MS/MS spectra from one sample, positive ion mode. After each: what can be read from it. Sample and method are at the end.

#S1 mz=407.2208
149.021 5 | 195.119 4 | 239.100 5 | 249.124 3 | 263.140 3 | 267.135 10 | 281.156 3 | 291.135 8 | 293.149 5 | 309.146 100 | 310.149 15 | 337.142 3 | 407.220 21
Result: Best ion formula, uncertain: C26H31O4+. Another ion of the same compound would help confirm this. tR 625 s.

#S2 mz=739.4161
93.069 14 "C7H9+" | 147.116 9 "C11H15+" | 207.138 17 "C13H19O2+" | 261.210 9 | 281.172 93 "C11H25N2O6+" | 282.178 21 | 335.258 26 "C21H35O3+" | 336.256 22 "C23H32N2+•" | 541.383 100 "C29H53N2O7+ (loss of C12H6O3)" | 542.392 57 | 543.405 8 "C34H55O5+ (loss of C7H4N2O5)" | 559.395 13 | 560.396 12 "C33H54NO6+ (loss of C8H5NO4)" | 739.407 14
Result: Best ion formula, uncertain: C41H59N2O10+. Another ion of the same compound would help confirm this. tR 626 s.

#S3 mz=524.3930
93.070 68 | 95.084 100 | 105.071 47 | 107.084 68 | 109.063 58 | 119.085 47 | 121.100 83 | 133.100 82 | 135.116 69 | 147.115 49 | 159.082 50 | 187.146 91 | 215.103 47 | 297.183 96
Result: Low-mass fragments fit 105.071 C8H9+, 93.070 C7H9+. tR 649 s.

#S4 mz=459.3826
109.101 13 "C8H13+" | 135.116 11 "C10H15+" | 149.132 13 "C11H17+" | 151.075 16 "C9H11O2+" | 161.130 10 | 163.146 10 | 191.104 9 | 203.178 8 "C15H23+" | 409.307 9 | 423.358 32 | 424.358 9 | 441.369 100 "C30H49O2+ (loss of H2O)" | 442.371 24 | 459.380 76 "precursor"
Result: Ion C30H51O3+, likely [M+H]+ of C30H50O3; structure open. A better scan would help confirm this. tR 634 s.

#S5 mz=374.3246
83.086 6 "C6H11+" | 97.101 6 "C7H13+" | 109.102 9 "C8H13+" | 121.101 20 "C9H13+" | 135.115 13 | 149.130 5 | 247.241 27 "C18H31+ (loss of C3H13NO4)" | 248.240 6 | 265.252 100 "C18H33O+ (loss of C3H11NO3)" | 266.254 15 | 283.263 9 "C18H35O2+ (loss of C3H9NO2)" | 339.288 74 "C21H39O3+ (loss of H2O + NH3)" | 340.287 11 "C20H38NO3+ (loss of CH6O)" | 357.297 17
Result: Ion C21H44NO4+, likely [M+NH4]+ of C21H40O4; structure open. Class: Glycerolipids. tR 628 s.

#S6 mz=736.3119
105.033 65 "C7H5O+" | 139.074 9 "C8H11O2+" | 159.080 14 "C11H11O+" | 197.130 8 | 237.124 10 | 239.104 18 | 265.157 35 "C19H21O+" | 275.139 8 | 283.165 16 | 293.152 77 "C20H21O2+" | 311.162 100 "C20H23O3+" | 312.164 14 | 415.185 28 "C19H29NO9+•" | 433.196 36 "C34H25+"
Result: Best ion formula, uncertain: C43H46NO10+. Class: Prenol lipids. tR 662 s.

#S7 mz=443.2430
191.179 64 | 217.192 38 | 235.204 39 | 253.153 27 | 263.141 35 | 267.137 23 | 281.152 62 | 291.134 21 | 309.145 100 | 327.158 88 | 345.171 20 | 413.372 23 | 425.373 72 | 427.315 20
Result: Best ion formula, uncertain: C26H35O6+. tR 625 s.

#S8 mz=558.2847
105.033 61 "C7H5O+" | 159.079 36 | 201.089 14 "C13H13O2+" | 209.130 14 | 215.105 57 "C14H15O2+" | 223.146 11 "C17H19+" | 227.105 17 "C15H15O2+" | 229.120 12 | 241.121 32 "C16H17O2+" | 251.178 12 "C19H23+" | 269.188 39 "C19H25O+" | 279.172 37 | 297.182 100 | 401.207 16
Result: Ion C34H40NO6+, likely [M+NH4]+ of C34H36O6; structure open. tR 668 s.

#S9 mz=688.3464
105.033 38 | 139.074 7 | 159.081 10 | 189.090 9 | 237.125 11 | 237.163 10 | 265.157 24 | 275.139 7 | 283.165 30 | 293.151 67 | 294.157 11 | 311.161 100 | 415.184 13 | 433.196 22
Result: Ion C40H50NO9+, likely [M+NH4]+ of C40H46O9; structure open. tR 647 s.

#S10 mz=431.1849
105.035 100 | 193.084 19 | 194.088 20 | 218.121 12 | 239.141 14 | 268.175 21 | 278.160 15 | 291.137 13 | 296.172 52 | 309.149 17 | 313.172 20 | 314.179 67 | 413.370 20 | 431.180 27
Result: No annotation. tR 654 s.

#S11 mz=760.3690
105.032 22 "C7H5O+" | 163.075 14 "C10H11O2+" | 191.073 6 | 263.143 16 "C19H19O+" | 267.135 8 | 281.153 29 "C19H21O2+" | 291.136 32 "C20H19O2+" | 309.148 90 "C20H21O3+" | 310.144 6 "C19H20NO3+" | 327.158 100 "C20H23O4+" | 328.162 14 | 407.221 9 "C26H31O4+" | 431.185 6 "C27H27O5+" | 449.196 10 "C27H29O6+"
Result: Best ion formula, uncertain: C43H54NO11+. tR 624 s.

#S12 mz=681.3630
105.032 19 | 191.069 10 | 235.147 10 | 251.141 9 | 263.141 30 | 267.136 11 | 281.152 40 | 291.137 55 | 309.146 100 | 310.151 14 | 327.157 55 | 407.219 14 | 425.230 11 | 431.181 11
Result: Best ion formula, uncertain: C39H53O10+. tR 622 s.

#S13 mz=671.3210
105.032 100 "C7H5O+" | 211.111 25 "C15H15O+" | 223.112 12 "C16H15O+" | 247.147 13 "C19H19+" | 251.140 14 | 265.157 58 "C19H21O+" | 269.149 9 | 275.140 21 | 283.167 21 | 293.151 94 | 294.153 10 | 311.161 51 | 415.189 33 "C27H27O4+" | 433.196 11
Result: Ion C40H47O9+, likely [M+H]+ of C40H46O9; structure open. Class: Prenol lipids. tR 675 s.
Candidates for C40H46O9 [M+H]+, with the chance of each: CC1=CC2C(=O)C3(C=C(C)C(OC(=O)c4ccccc4)C3(O)C1O)C(C)CC1(OC(=O)C(C)C(C)C)C2C1(C)COC(=O)c1ccccc1 (in silico): 0.08; CC1=CC2C(=O)C3(C=C(C)C(OC(=O)C(C)C(C)C)C3(O)C1O)C(C)CC1(OC(=O)c3ccccc3)C2C1(C)COC(=O)c1ccccc1: 0.05; other: 0.87

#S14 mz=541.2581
105.032 40 "C7H5O+" | 159.079 37 "C11H11O+" | 201.090 14 "C13H13O2+" | 209.131 12 | 215.105 64 "C14H15O2+" | 223.147 9 "C17H19+" | 227.105 22 "C15H15O2+" | 241.121 30 "C16H17O2+" | 269.188 16 | 279.171 31 | 297.182 100 | 298.185 15 | 401.209 10 "C27H29O3+ (loss of C7H8O3)" | 419.218 10 "C27H31O4+ (loss of C7H6O2)"
Result: Ion C34H37O6+, likely [M+H]+ of C34H36O6; structure open. tR 670 s.

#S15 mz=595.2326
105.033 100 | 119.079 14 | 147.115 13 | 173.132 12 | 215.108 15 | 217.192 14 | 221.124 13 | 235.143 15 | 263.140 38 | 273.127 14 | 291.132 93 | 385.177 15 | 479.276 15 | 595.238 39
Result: Low-mass fragments fit 173.132 C13H17+. tR 655 s.

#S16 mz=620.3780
161.095 7 "C11H13O+" | 195.116 7 "C15H15+" | 223.107 8 | 255.099 7 | 265.159 25 "C19H21O+" | 269.121 7 | 283.169 14 "C19H23O2+" | 293.151 61 | 311.162 100 "C20H23O3+" | 312.167 8 | 329.169 9 | 353.164 8 | 409.233 18 | 427.252 8
Result: Best ion formula, uncertain: C34H54NO9+. tR 656 s.

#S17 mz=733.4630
105.035 11 "C7H5O+" | 109.100 12 | 131.081 9 "C5H11N2O2+" | 135.080 9 "C9H11O+" | 135.113 11 "C5H15N2O2+" | 147.115 17 | 151.112 11 "C10H15O+" | 209.156 10 | 266.161 11 "C11H24NO6+" | 293.143 10 "C19H19NO2+•" | 294.158 15 "C15H22N2O4+•" | 311.162 13 | 327.153 9 "C15H23N2O6+" | 733.459 100 "precursor"
Result: Best ion formula, uncertain: C40H65N2O10+. Another ion of the same compound would help confirm this. tR 665 s.

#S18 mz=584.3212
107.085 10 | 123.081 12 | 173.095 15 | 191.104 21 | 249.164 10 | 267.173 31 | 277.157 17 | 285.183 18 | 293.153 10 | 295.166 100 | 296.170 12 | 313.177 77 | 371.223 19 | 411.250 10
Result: Best ion formula, uncertain: C33H46NO8+. tR 630 s.

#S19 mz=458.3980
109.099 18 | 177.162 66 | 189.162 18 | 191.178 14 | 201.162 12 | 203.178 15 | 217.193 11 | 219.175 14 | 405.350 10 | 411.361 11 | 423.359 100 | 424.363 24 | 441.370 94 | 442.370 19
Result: Composition C30H52NO2+; not identified further. Another ion of the same compound would help confirm this. tR 671 s.

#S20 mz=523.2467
105.032 100 "C7H5O+" | 185.092 10 | 209.132 10 "C16H17+" | 211.108 7 | 223.147 16 "C17H19+" | 237.124 17 | 251.178 19 "C19H23+" | 279.173 57 "C20H23O+" | 297.183 11 "C20H25O2+" | 359.159 28 | 373.209 10 | 401.207 73 | 402.211 13 | 523.249 10 "precursor"
Result: Best ion formula, uncertain: C34H35O5+. Another ion of the same compound would help confirm this. tR 671 s.

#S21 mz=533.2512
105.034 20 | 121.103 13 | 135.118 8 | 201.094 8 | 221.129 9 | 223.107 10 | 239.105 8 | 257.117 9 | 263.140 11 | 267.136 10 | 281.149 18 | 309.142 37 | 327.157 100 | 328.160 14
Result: Low-mass fragments fit 135.118 C10H15+. tR 667 s.

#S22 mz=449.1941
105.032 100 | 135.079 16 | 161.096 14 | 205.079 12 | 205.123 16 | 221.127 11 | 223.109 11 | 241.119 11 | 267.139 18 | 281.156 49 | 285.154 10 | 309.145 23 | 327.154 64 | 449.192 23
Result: Ranked ion formulas (unconfirmed): C19H33N2O8S+, score 0.09. tR 654 s.

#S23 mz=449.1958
95.085 14 "C7H11+" | 105.032 41 "C7H5O+" | 135.080 21 "C9H11O+" | 241.125 12 | 263.142 12 "C19H19O+ (loss of C8H10O5)" | 281.151 34 | 291.138 24 "C20H19O2+ (loss of C7H10O4)" | 299.164 14 "C19H23O3+ (loss of C8H6O3)" | 309.147 61 "C20H21O3+ (loss of C7H8O3)" | 327.158 100 "C20H23O4+ (loss of C7H6O2)" | 328.151 14 | 413.361 14 | 431.181 17 | 449.191 25 "precursor"
Result: Best ion formula, uncertain: C27H29O6+. tR 626 s.

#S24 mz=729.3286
71.090 9 | 105.033 100 "C7H5O+" | 119.085 8 "C9H11+" | 223.111 11 "C16H15O+" | 263.143 11 "C19H19O+" | 267.140 10 | 281.154 34 "C19H21O2+" | 291.140 30 "C20H19O2+" | 309.148 59 "C20H21O3+" | 327.155 79 | 328.159 10 | 413.168 10 | 431.182 12 | 449.189 10
Result: Best ion formula, uncertain: C42H49O11+. tR 649 s.

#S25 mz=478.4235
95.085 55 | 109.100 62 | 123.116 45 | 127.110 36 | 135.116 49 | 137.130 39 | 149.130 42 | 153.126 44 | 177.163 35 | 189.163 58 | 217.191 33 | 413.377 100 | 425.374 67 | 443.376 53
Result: Composition C30H56NO3+; not identified further. A better scan would help confirm this. tR 651 s.

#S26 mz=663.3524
71.085 11 "C5H11+" | 105.033 48 "C7H5O+" | 235.144 13 | 249.122 12 | 263.142 56 "C19H19O+" | 267.137 12 "C18H19O2+" | 281.150 29 | 291.136 70 "C20H19O2+" | 309.147 100 "C20H21O3+" | 327.156 24 | 407.216 15 | 413.175 19 "C27H25O4+" | 431.184 19 "C27H27O5+" | 663.348 21 "precursor"
Result: Best ion formula, uncertain: C39H51O9+. Class: Prenol lipids. tR 623 s.

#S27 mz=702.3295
105.033 43 "C7H5O+" | 159.080 29 "C11H11O+" | 237.125 9 | 239.105 21 "C16H15O2+" | 247.143 9 | 265.156 36 | 283.166 15 | 293.151 100 "C20H21O2+" | 294.154 14 | 311.160 98 | 312.164 10 | 415.188 30 "C27H27O4+" | 433.199 31 "C27H29O5+" | 503.241 9 "C31H35O6+ (loss of C9H13NO4)"
Result: Best ion formula, uncertain: C40H48NO10+. tR 671 s.

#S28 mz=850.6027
211.143 19 | 214.117 6 | 270.177 6 "C8H24N5O5+" | 288.186 7 | 296.197 61 "C15H26N3O3+" | 297.197 12 "C19H25N2O+" | 365.279 13 "C21H37N2O3+" | 424.254 15 | 478.358 17 "C22H48N5O6+" | 563.411 81 | 564.420 13 | 583.379 100 "C28H51N6O7+" | 584.377 23 | 850.598 18 "precursor"
Result: Ion C44H80N7O9+, likely [M+H]+ of C44H79N7O9; structure open. Class: Polypeptides. tR 665 s.
Candidates for C44H79N7O9 [M+H]+, with the chance of each: Halovir J, CCCCCCCCCCCC(=O)NC(C)(C)C(=O)N1CCCC1C(=O)NC(CC(C)C)C(=O)NC(C)(C)C(=O)NC(CCC(N)=O)C(=O)NC(COC(C)=O)CC(C)C: 0.38; other: 0.62

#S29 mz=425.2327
191.177 18 | 223.144 15 | 239.102 20 | 239.144 21 "C17H19O+ (loss of C9H14O4)" | 241.121 19 "C16H17O2+ (loss of C10H16O3)" | 249.120 15 | 263.145 23 "C19H19O+ (loss of C7H14O4)" | 267.136 26 | 281.152 46 "C19H21O2+ (loss of C7H12O3)" | 291.138 36 "C20H19O2+ (loss of C6H14O3)" | 293.153 23 "C20H21O2+ (loss of C6H12O3)" | 309.147 100 "C20H21O3+ (loss of C6H12O2)" | 327.159 33 "C20H23O4+ (loss of C6H10O)" | 425.229 27 "precursor"
Result: Best ion formula, uncertain: C26H33O5+. tR 624 s.

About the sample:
Source: Euphorbia cyparissias
Mass spectrometer: Maxis II q-TOF
Preparation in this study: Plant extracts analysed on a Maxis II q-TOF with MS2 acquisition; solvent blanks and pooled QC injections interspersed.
Dataset: Various plant parts
